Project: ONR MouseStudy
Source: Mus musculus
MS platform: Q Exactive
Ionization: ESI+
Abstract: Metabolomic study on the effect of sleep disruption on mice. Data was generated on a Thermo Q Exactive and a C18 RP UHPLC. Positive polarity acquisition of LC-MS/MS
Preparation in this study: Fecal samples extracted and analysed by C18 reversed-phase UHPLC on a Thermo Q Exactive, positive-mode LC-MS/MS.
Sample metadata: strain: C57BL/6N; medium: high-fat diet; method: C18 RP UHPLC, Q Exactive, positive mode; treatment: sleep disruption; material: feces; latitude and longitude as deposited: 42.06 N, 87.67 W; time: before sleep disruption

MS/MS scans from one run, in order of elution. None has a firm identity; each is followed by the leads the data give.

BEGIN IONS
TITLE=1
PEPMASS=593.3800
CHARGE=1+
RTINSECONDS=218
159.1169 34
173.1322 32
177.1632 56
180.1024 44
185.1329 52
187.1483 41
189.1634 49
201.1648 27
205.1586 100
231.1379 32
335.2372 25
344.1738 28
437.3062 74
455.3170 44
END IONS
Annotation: By mass alone: 173.1322 C13H17+, 159.1169 C12H15+. Ranked ion formulas (unconfirmed): C32H53N2O8+ 0.30.

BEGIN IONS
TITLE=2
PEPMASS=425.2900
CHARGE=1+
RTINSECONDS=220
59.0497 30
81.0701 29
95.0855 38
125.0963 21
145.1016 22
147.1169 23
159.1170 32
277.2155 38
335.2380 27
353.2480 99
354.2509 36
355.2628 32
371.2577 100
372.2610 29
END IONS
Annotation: Precursor loses 3 H2O to 371.2577. By mass alone: 159.1170 C12H15+, 147.1169 C11H15+, 145.1016 C11H13+, 125.0963 C8H13O+, 95.0855 C7H11+, 81.0701 C6H9+, 59.0497 C3H7O+.

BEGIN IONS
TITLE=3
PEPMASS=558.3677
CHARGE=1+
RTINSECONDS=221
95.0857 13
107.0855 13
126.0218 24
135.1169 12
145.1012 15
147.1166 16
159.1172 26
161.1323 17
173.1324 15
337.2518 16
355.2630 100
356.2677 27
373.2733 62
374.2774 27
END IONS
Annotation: By mass alone: 173.1324 C13H17+, 161.1323 C12H17+, 159.1172 C12H15+, 147.1166 C11H15+, 145.1012 C11H13+, 135.1169 C10H15+, 107.0855 C8H11+, 95.0857 C7H11+.

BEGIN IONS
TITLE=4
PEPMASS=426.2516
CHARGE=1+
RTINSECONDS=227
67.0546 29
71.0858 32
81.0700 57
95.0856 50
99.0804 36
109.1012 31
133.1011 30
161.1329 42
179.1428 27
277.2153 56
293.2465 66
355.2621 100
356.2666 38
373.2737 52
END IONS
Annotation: By mass alone: 161.1329 C12H17+, 133.1011 C10H13+, 109.1012 C8H13+, 95.0856 C7H11+, 81.0700 C6H9+, 71.0858 C5H11+, 67.0546 C5H7+.

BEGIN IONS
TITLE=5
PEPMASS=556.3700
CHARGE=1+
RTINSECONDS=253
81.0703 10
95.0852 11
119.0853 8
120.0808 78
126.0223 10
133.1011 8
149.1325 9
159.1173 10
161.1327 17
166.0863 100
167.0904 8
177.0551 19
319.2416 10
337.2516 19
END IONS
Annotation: Best ion formula, uncertain: C27H50N5O7+. The call may need more than this one scan.
Fragment ions: 337.2516: C24H33O+; 319.2416: C24H31+; 177.0551: C10H9O3+; 166.0863: C9H12NO2+; 161.1327: C12H17+; 159.1173: C12H15+; 149.1325: C11H17+; 133.1011: C10H13+; 120.0808: C8H10N+; 119.0853: C9H11+; 95.0852: C7H11+; 81.0703: C6H9+

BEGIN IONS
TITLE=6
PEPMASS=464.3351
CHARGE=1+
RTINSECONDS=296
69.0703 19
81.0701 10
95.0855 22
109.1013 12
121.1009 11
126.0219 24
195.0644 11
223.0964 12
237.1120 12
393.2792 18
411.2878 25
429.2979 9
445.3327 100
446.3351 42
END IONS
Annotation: By mass alone: 121.1009 C9H13+, 109.1013 C8H13+, 95.0855 C7H11+, 81.0701 C6H9+, 69.0703 C5H9+.

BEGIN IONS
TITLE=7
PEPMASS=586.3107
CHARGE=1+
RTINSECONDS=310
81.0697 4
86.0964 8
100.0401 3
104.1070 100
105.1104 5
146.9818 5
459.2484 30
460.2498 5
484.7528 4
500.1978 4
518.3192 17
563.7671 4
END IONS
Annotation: By mass alone: 104.1070 C5H14NO+, 86.0964 C5H12N+. Commonly read as 104.1070 (choline), though other structures fit. Ranked ion formulas (unconfirmed): C27H50NNaO9P+ 0.08.

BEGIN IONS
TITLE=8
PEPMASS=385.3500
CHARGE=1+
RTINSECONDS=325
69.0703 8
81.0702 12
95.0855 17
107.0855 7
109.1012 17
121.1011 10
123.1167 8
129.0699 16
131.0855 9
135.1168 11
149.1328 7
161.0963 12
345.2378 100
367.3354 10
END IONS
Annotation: By mass alone: 149.1328 C11H17+, 135.1168 C10H15+, 131.0855 C10H11+, 129.0699 C10H9+, 123.1167 C9H15+, 121.1011 C9H13+, 109.1012 C8H13+, 107.0855 C8H11+, 95.0855 C7H11+, 81.0702 C6H9+, 69.0703 C5H9+.

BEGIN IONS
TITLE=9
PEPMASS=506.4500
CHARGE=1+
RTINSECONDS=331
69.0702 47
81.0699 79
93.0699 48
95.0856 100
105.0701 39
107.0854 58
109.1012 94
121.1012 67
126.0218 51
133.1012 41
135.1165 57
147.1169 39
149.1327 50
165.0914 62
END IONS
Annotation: By mass alone: 149.1327 C11H17+, 147.1169 C11H15+, 135.1165 C10H15+, 133.1012 C10H13+, 121.1012 C9H13+, 109.1012 C8H13+, 107.0854 C8H11+, 105.0701 C8H9+, 95.0856 C7H11+, 93.0699 C7H9+, 81.0699 C6H9+, 69.0702 C5H9+.

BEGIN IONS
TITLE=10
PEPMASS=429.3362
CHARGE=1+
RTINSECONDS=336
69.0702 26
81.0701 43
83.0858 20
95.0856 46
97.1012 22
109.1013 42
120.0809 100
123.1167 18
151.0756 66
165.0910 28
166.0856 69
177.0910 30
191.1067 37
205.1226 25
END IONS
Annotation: By mass alone: 123.1167 C9H15+, 120.0809 C8H10N+, 109.1013 C8H13+, 97.1012 C7H13+, 95.0856 C7H11+, 83.0858 C6H11+, 81.0701 C6H9+, 69.0702 C5H9+. Commonly read as 120.0809 (phenylalanine immonium), though other structures fit.

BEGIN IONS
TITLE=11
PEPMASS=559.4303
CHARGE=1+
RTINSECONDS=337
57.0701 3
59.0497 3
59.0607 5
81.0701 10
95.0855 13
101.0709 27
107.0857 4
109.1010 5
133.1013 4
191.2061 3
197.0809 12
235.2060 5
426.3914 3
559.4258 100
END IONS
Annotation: By mass alone: 133.1013 C10H13+, 109.1010 C8H13+, 107.0857 C8H11+, 101.0709 C4H9N2O+, 95.0855 C7H11+, 81.0701 C6H9+, 59.0607 C2H7N2+, 59.0497 C3H7O+, 57.0701 C4H9+. Ranked ion formulas (unconfirmed): C30H59N2O7+ 0.21.

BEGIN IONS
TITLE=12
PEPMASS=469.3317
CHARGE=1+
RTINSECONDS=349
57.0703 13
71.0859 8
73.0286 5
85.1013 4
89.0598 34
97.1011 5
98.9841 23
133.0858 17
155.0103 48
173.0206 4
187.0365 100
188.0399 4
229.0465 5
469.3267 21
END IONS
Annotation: By mass alone: 89.0598 C4H9O2+, 71.0859 C5H11+, 57.0703 C4H9+. Commonly read as 89.0598 (polyethylene glycol unit), though other structures fit.

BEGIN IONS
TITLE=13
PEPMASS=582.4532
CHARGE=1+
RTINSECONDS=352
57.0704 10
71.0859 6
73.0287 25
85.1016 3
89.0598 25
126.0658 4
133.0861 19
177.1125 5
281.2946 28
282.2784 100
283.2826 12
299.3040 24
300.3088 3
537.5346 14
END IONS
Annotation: By mass alone: 133.0861 C6H13O3+, 89.0598 C4H9O2+, 73.0287 C3H5O2+, 71.0859 C5H11+, 57.0704 C4H9+. Commonly read as 133.0861 (polyethylene glycol unit), 89.0598 (polyethylene glycol unit), though other structures fit.

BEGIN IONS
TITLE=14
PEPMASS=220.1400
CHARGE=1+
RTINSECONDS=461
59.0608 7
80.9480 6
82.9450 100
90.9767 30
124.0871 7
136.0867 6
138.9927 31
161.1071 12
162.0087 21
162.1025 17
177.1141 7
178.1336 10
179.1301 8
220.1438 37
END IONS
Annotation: By mass alone: 59.0608 C2H7N2+.
